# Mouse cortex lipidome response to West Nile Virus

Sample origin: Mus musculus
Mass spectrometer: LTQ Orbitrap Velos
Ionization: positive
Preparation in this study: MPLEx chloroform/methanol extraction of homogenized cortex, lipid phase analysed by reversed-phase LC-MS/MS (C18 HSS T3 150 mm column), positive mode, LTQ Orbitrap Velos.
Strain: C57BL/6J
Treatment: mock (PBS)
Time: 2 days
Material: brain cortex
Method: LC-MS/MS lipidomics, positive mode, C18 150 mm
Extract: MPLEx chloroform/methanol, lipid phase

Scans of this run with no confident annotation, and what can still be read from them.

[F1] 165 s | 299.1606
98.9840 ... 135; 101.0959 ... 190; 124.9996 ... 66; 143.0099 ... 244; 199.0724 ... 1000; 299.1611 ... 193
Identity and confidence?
[M+H]+ of C12H27O6P; a weak lead is Bis(2-butoxyethyl) hydrogen phosphate, CCCCOCCOP(=O)(O)OCCOCCCC or something close to it.
Assigned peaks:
- 98.9840: H4O4P+
- 101.0959: C6H13O+
- 124.9996: C2H6O4P+
- 143.0099: C2H8O5P+
- 199.0724: C6H16O5P+
- 299.1611: C12H28O6P+ (precursor)
Chance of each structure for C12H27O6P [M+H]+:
- Bis(2-butoxyethyl) hydrogen phosphate, CCCCOCCOP(=O)(O)OCCOCCCC: 0.26
- bis(1-butoxyethyl) hydrogen phosphate, CCCCOC(C)OP(=O)(O)OC(C)OCCCC: 0.03
- other: 0.71

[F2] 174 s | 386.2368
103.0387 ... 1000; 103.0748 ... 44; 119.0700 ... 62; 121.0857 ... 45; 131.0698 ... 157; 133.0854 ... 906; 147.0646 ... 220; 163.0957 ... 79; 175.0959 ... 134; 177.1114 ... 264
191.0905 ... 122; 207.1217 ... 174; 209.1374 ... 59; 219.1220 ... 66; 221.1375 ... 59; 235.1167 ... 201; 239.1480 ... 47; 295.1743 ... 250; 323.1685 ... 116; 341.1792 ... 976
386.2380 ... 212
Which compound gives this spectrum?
Best ion formula, uncertain: C16H36NO9+.
Assigned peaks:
- 103.0387: C4H7O3+
- 103.0748: C5H11O2+
- 119.0700: C5H11O3+
- 121.0857: C5H13O3+
- 131.0698: C6H11O3+
- 133.0854: C6H13O3+
- 147.0646: C6H11O4+
- 163.0957: C7H15O4+
- 175.0959: C8H15O4+
- 177.1114: C8H17O4+
- 191.0905: C8H15O5+
- 207.1217: C9H19O5+
- 209.1374: C9H21O5+
- 221.1375: C10H21O5+
- 239.1480: C10H23O6+
- 295.1743: C13H27O7+ (loss of C3H9NO2)
- 323.1685: C14H27O8+ (loss of C2H9NO)
- 341.1792: C14H29O9+ (loss of C2H7N)
- 386.2380: C16H36NO9+ (precursor)

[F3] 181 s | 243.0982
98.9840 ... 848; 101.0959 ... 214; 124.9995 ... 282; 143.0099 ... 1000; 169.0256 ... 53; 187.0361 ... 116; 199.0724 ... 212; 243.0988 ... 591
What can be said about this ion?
Tentatively 2-butoxyethyl 2-hydroxyethyl hydrogen phosphate, CCCCOCCOP(=O)(O)OCCO (C8H19O6P, [M+H]+). Class: Organic phosphoric acids and derivatives.
Assigned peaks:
- 98.9840: H4O4P+
- 101.0959: C6H13O+
- 124.9995: C2H6O4P+
- 143.0099: C2H8O5P+
- 169.0256: C4H10O5P+ (loss of C4H10O)
- 187.0361: C4H12O6P+ (loss of C4H8)
- 199.0724: C6H16O5P+ (loss of C2H4O)
- 243.0988: C8H20O6P+ (precursor)
Chance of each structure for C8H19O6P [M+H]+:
- 2-butoxyethyl 2-hydroxyethyl hydrogen phosphate, CCCCOCCOP(=O)(O)OCCO: 0.61
- other: 0.39

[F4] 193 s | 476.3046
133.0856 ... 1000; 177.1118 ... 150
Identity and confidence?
Likely decaethylene glycol, OCCOCCOCCOCCOCCOCCOCCOCCOCCOCCO (C20H42O11, [M+NH4]+).
Assigned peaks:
- 133.0856: C6H13O3+
- 177.1118: C8H17O4+
Chance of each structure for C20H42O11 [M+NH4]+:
- decaethylene glycol, OCCOCCOCCOCCOCCOCCOCCOCCOCCOCCO: 0.80
- other: 0.20

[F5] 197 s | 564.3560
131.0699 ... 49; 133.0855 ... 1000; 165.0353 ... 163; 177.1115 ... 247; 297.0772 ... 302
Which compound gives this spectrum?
Likely dodecaethylene glycol, OCCOCCOCCOCCOCCOCCOCCOCCOCCOCCOCCOCCO (C24H50O13, [M+NH4]+).
Assigned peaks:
- 131.0699: C6H11O3+
- 133.0855: C6H13O3+
- 177.1115: C8H17O4+
Chance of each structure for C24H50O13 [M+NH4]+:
- dodecaethylene glycol, OCCOCCOCCOCCOCCOCCOCCOCCOCCOCCOCCOCCO: 0.89
- other: 0.11

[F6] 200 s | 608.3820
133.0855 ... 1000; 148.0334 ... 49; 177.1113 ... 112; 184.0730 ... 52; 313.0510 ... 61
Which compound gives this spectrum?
Likely HO-PEG13-OH, OCCOCCOCCOCCOCCOCCOCCOCCOCCOCCOCCOCCOCCO (C26H54O14, [M+NH4]+).
Assigned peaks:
- 133.0855: C6H13O3+
- 177.1113: C8H17O4+
Chance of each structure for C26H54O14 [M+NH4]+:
- HO-PEG13-OH, OCCOCCOCCOCCOCCOCCOCCOCCOCCOCCOCCOCCOCCO: 0.88
- other: 0.12

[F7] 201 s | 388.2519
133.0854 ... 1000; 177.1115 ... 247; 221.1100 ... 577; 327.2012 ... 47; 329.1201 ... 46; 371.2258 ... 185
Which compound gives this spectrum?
Precursor loses NH3 to 371.2258. Small ions: 133.0854 C6H13O3+.

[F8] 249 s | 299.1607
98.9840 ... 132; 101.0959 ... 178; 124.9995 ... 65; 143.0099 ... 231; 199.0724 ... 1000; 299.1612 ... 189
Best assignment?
[M+H]+ of C12H27O6P; a weak lead is Bis(2-butoxyethyl) hydrogen phosphate, CCCCOCCOP(=O)(O)OCCOCCCC or something close to it.
Assigned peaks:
- 98.9840: H4O4P+
- 101.0959: C6H13O+
- 124.9995: C2H6O4P+
- 143.0099: C2H8O5P+
- 199.0724: C6H16O5P+
- 299.1612: C12H28O6P+ (precursor)
Chance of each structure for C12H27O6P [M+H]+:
- Bis(2-butoxyethyl) hydrogen phosphate, CCCCOCCOP(=O)(O)OCCOCCCC: 0.26
- bis(1-butoxyethyl) hydrogen phosphate, CCCCOC(C)OP(=O)(O)OC(C)OCCCC: 0.03
- other: 0.71
